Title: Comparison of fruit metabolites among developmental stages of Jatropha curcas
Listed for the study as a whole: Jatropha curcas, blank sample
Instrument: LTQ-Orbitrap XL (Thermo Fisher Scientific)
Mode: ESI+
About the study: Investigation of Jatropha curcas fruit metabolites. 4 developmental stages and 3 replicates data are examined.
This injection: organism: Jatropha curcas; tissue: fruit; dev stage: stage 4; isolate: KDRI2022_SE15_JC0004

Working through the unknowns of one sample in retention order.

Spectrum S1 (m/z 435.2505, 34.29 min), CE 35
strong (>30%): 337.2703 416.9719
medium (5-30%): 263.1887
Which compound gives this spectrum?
Ion formula probably C21H40O7P+. This scan alone may not settle the call. Some main peaks are unassigned, so the spectrum may be mixed.

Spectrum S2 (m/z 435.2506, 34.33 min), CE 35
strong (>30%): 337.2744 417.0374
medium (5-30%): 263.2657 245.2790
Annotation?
Tentatively the lipid LPA 18:2 (C21H39O7P, [M+H]+). (p = 0.56).
Annotated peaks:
337.2744 C21H37O3+ loss of H3PO4

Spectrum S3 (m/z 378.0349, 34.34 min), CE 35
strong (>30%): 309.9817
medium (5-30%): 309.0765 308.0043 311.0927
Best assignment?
Reads as inorganic or metal-containing ion. This scan alone may not settle the call. (p = 0.78)

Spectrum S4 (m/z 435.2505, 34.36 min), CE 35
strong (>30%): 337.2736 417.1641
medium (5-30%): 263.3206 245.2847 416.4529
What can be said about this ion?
Tentatively the lipid LPA 18:2 (C21H39O7P, [M+H]+). (p = 0.55).
Annotated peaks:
337.2736 C21H37O3+ loss of H3PO4

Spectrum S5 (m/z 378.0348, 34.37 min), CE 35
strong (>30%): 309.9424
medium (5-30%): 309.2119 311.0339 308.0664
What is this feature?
Reads as inorganic or metal-containing ion. This scan alone may not settle the call. (p = 0.78)

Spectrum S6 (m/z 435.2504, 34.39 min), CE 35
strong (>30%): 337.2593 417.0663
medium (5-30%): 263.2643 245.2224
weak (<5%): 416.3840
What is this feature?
Ion formula probably C21H40O7P+. This scan alone may not settle the call.

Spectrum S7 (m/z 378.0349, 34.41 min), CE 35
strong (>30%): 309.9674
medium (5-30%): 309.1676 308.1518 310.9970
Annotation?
Reads as inorganic or metal-containing ion. This scan alone may not settle the call. (p = 0.78)

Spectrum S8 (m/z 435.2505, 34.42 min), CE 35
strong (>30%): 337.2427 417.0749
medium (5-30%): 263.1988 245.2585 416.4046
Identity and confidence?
Ion formula probably C21H40O7P+. This scan alone may not settle the call. Some main peaks are unassigned, so the spectrum may be mixed.

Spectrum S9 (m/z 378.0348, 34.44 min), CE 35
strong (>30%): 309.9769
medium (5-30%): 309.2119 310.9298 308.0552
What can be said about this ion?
Reads as inorganic or metal-containing ion. This scan alone may not settle the call. (p = 0.78)

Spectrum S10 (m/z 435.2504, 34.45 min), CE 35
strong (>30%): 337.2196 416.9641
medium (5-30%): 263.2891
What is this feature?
Ion formula probably C21H40O7P+. This scan alone may not settle the call.

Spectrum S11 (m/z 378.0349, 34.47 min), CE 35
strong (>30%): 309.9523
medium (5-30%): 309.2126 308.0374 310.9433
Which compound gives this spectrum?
Reads as inorganic or metal-containing ion. This scan alone may not settle the call. (p = 0.78)

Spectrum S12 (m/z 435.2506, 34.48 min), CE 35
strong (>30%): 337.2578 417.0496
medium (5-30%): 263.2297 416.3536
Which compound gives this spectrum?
Ion formula probably C21H40O7P+. This scan alone may not settle the call.

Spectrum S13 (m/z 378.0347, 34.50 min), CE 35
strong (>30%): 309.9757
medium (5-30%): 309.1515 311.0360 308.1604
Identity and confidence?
Reads as inorganic or metal-containing ion. This scan alone may not settle the call. (p = 0.78)

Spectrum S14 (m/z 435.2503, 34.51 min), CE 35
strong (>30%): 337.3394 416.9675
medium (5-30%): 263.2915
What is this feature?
Ion formula probably C21H40O7P+. This scan alone may not settle the call. Some main peaks are unassigned, so the spectrum may be mixed.

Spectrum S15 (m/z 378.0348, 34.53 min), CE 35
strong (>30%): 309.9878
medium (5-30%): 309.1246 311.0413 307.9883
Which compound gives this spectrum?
Reads as inorganic or metal-containing ion. This scan alone may not settle the call. (p = 0.78)

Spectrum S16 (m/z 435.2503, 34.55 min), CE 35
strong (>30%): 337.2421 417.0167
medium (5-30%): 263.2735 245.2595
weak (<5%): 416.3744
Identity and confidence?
Ion formula probably C21H40O7P+. This scan alone may not settle the call. Some main peaks are unassigned, so the spectrum may be mixed.

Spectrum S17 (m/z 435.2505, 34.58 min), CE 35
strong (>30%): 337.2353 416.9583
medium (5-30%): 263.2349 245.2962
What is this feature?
Probably LPA 18:2, C21H39O7P, as [M+H]+. This scan alone may not settle the call. (p = 0.71).
Annotated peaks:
263.2349 C18H31O+
337.2353 C20H33O4+ loss of CH7O3P

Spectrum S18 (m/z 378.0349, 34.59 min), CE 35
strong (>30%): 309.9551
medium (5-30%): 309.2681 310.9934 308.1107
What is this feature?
Reads as inorganic or metal-containing ion. This scan alone may not settle the call. (p = 0.78)

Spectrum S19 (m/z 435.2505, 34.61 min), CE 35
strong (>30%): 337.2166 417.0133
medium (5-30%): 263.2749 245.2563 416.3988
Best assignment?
Probably LPA 18:2, C21H39O7P, as [M+H]+. This scan alone may not settle the call. (p = 0.71).
Annotated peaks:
263.2749 C19H35+
337.2166 C16H34O5P+ loss of C5H6O2

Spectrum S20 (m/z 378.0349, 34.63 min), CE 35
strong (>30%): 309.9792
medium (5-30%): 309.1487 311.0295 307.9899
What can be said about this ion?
Reads as inorganic or metal-containing ion. This scan alone may not settle the call. (p = 0.78)

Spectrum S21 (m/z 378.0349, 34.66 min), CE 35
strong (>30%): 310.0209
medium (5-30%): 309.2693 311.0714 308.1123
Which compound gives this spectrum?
Reads as inorganic or metal-containing ion. This scan alone may not settle the call. (p = 0.78)

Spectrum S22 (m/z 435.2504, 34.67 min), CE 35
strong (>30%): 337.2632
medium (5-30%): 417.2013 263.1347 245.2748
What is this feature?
Ion formula probably C21H40O7P+. This scan alone may not settle the call. Some main peaks are unassigned, so the spectrum may be mixed.

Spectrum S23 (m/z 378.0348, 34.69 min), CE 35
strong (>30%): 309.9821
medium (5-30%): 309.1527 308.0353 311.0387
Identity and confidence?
Reads as inorganic or metal-containing ion. This scan alone may not settle the call. (p = 0.78)

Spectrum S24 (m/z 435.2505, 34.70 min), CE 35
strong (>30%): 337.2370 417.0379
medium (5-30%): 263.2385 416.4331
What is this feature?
Probably LPA 18:2, C21H39O7P, as [M+H]+. This scan alone may not settle the call. (p = 0.71).
Annotated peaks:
263.2385 C18H31O+
337.2370 C20H33O4+ loss of CH7O3P

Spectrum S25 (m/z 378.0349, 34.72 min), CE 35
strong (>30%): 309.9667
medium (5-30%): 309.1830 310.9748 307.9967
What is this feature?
Reads as inorganic or metal-containing ion. This scan alone may not settle the call. (p = 0.78)

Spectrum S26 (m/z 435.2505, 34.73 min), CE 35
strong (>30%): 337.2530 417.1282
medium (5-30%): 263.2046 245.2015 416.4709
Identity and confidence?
Tentatively the lipid LPA 18:2 (C21H39O7P, [M+H]+). This scan alone may not settle the call. (p = 0.68).
Annotated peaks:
337.2530 C17H38O4P+ loss of C4H2O3

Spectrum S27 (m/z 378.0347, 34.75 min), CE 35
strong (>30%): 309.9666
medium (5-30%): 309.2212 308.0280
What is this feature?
Reads as inorganic or metal-containing ion. This scan alone may not settle the call. (p = 0.78)

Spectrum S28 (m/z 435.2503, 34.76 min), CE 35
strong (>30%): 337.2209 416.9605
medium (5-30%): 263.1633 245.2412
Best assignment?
Ion formula probably C21H40O7P+. This scan alone may not settle the call.

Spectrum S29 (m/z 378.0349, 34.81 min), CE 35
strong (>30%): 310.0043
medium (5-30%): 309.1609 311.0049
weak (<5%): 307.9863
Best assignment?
Reads as inorganic or metal-containing ion. This scan alone may not settle the call. (p = 0.78)
